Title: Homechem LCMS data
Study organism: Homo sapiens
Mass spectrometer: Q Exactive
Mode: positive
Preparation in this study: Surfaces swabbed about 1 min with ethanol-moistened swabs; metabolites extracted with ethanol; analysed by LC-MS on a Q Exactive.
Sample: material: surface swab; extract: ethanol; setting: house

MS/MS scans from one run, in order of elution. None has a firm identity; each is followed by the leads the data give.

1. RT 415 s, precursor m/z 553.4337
89.0599 | 100 "C4H9O2+" / 133.0861 | 38 "C6H13O3+" / 85.1014 | 18 "C6H13+" / 177.1124 | 8 "C8H17O4+" / 87.0443 | 6 "C4H7O2+" / 117.0911 | 5 "C6H13O2+" / 97.1014 | 4 "C7H13+"
Interpretation: Ion formula probably C29H61O9+. Class: Organooxygen compounds.

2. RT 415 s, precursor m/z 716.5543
89.0599 | 100 "C4H9O2+" / 85.1014 | 39 "C6H13+" / 133.0861 | 27 "C6H13O3+" / 117.0912 | 21 "C6H13O2+" / 87.0443 | 17 "C4H7O2+" / 177.1124 | 11 "C8H17O4+" / 97.1014 | 9 "C7H13+" / 257.2478 | 8 "C16H33O2+" / 301.2740 | 5 "C18H37O3+" / 111.1170 | 5 "C8H15+" / 99.1170 | 5 "C7H15+" / 83.0858 | 5 "C6H11+"
Interpretation: Ion C36H78NO12+, likely [M+NH4]+ of C36H74O12; structure open.
Chance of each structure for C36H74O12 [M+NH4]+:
- CCCCCCCCCCOCC(C)OCC(C)OCC(C)OCC(C)OCCOCCOCCOCCOCCOCCOCCO (in silico), p=0.18
- something else, p=0.82

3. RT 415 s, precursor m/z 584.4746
89.0599 | 100 "C4H9O2+" / 133.0861 | 43 "C6H13O3+" / 85.1014 | 22 "C6H13+" / 177.1124 | 13 "C8H17O4+" / 567.4474 | 8 "C30H63O9+ (loss of NH3)" / 87.0443 | 6 "C4H7O2+" / 117.0912 | 6 "C6H13O2+" / 97.1014 | 5 "C7H13+"
Interpretation: Tentatively CCCCCCCCCCCCCCOCCOCCOCCOCCOCCOCCOCCOCCO or a related isomer (C30H62O9, [M+NH4]+). Class: Organooxygen compounds.
Chance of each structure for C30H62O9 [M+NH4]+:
- CCCCCCCCCCCCCCOCCOCCOCCOCCOCCOCCOCCOCCO, p=0.65
- something else, p=0.35

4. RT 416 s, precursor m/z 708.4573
89.0599 | 100 "C4H9O2+" / 133.0861 | 50 "C6H13O3+" / 611.4731 | 20 "C32H67O10+ (loss of H3NO3S)" / 628.5007 | 17 / 85.1014 | 16 "C6H13+" / 177.1123 | 12 "C8H17O4+" / 87.0443 | 9 "C4H7O2+" / 117.0911 | 7 "C6H13O2+" / 200.2376 | 7 "C13H30N+" / 97.1015 | 5 "C7H13+" / 149.0964 | 5 "C10H13O+" / 285.2803 | 5 "C18H37O2+" / 415.2539 | 4 "C18H39O10+" / 83.0858 | 4 "C6H11+"
Interpretation: Tentatively CCCCCCCCCCCCCCOCCOCCOCCOCCOCCOCCOCCOCCOCCOS(=O)(=O)O or a related isomer (C32H66O13S, [M+NH4]+). Class: Organic sulfuric acids and derivatives.
Chance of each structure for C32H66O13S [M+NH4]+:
- CCCCCCCCCCCCCCOCCOCCOCCOCCOCCOCCOCCOCCOCCOS(=O)(=O)O, p=0.58
- something else, p=0.42

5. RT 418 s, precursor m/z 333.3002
89.0599 | 100 / 151.0968 | 21 "C6H15O4+ (loss of C13H26)" / 85.1014 | 18 "C6H13+" / 133.0861 | 14 / 107.0704 | 5 "C4H11O3+"
Interpretation: Tentatively 2-[2-(2-tridecoxyethoxy)ethoxy]ethanol, CCCCCCCCCCCCCOCCOCCOCCO or a related isomer (C19H40O4, [M+H]+). Class: Organooxygen compounds.
Chance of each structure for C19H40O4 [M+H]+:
- 2-[2-(2-tridecoxyethoxy)ethoxy]ethanol, CCCCCCCCCCCCCOCCOCCOCCO, p=0.62
- 2-[2-[2-(11-methyldodecoxy)ethoxy]ethoxy]ethanol, CC(C)CCCCCCCCCCOCCOCCOCCO, p=0.04
- something else, p=0.34

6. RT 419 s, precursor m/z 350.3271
89.0599 | 100 / 151.0968 | 43 "C6H15O4+ (loss of C13H29N)" / 133.0861 | 21 / 85.1014 | 16 "C6H13+" / 333.3005 | 14 "C19H41O4+ (loss of NH3)" / 107.0705 | 5 "C4H11O3+"
Interpretation: Tentatively 2-[2-(2-tridecoxyethoxy)ethoxy]ethanol, CCCCCCCCCCCCCOCCOCCOCCO or a related isomer (C19H40O4, [M+NH4]+). Class: Organooxygen compounds.
Chance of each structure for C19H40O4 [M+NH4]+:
- 2-[2-(2-tridecoxyethoxy)ethoxy]ethanol, CCCCCCCCCCCCCOCCOCCOCCO, p=0.55
- 2-[2-[2-(11-methyldodecoxy)ethoxy]ethoxy]ethanol, CC(C)CCCCCCCCCCOCCOCCOCCO, p=0.07
- something else, p=0.38

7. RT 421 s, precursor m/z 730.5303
87.0443 | 100 "C4H7O2+" / 89.0599 | 37 "C4H9O2+" / 227.1281 | 28 "C12H19O4+" / 125.0961 | 20 "C8H13O+" / 85.1014 | 19 "C6H13+" / 97.1013 | 16 "C7H13+" / 189.1125 | 15 "C9H17O4+" / 133.0861 | 11 "C6H13O3+" / 507.3702 | 11 / 415.2340 | 10 / 81.0702 | 9 "C6H9+" / 117.0910 | 8 "C6H13O2+" / 109.1015 | 8 "C8H13+" / 83.0858 | 7 "C6H11+" / 677.4627 | 7 / 95.0857 | 7 "C7H11+" / 107.0857 | 5 "C8H11+" / 397.2255 | 5
Interpretation: Tentatively CCCCCCCCCCCCCC(=O)OCCOCCOCCOCCOCCOCCOCCOCCOCCOCCOCCO or a related isomer (C36H72O13, [M+NH4]+). This scan alone may not settle the call.
Chance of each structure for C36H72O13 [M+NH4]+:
- CCCCCCCCCCCCCC(=O)OCCOCCOCCOCCOCCOCCOCCOCCOCCOCCOCCO, p=0.53
- something else, p=0.47

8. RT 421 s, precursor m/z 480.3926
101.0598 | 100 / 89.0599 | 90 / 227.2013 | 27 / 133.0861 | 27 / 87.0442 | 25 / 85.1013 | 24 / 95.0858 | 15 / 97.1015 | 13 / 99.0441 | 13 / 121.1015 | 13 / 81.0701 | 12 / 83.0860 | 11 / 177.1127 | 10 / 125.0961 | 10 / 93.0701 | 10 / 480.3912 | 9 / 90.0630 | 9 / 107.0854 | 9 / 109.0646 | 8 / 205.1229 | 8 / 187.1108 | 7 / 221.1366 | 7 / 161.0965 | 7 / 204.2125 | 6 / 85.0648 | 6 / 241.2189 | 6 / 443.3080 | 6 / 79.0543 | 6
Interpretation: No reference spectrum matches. No formula scored well. Low-mass fragments fit 133.0861 C6H13O3+, 125.0961 C8H13O+, 121.1015 C9H13+, 109.0646 C7H9O+, 107.0854 C8H11+, 101.0598 C5H9O2+, 99.0441 C5H7O2+, 97.1015 C7H13+, 95.0858 C7H11+, 93.0701 C7H9+, 89.0599 C4H9O2+, 87.0442 C4H7O2+, 85.1013 C6H13+, 85.0648 C5H9O+, 83.0860 C6H11+, 81.0701 C6H9+, 79.0543 C6H7+. Often a marker: 133.0861 (polyethylene glycol unit), 89.0599 (polyethylene glycol unit); isomers are possible.
